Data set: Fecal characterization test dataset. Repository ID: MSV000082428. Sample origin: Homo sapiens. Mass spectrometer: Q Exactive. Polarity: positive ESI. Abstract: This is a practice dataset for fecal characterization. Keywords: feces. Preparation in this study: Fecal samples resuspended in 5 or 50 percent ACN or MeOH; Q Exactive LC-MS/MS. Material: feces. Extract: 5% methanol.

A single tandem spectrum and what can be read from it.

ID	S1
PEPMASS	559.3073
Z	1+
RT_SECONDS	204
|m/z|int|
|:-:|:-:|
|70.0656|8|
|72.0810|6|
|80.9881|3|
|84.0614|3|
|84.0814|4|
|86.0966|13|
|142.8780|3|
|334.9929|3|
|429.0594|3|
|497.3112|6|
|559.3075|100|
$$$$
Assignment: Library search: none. No confident formula. Fragments with one fitting formula: 86.0966 C5H12N+, 72.0810 C4H10N+, 70.0656 C4H8N+.
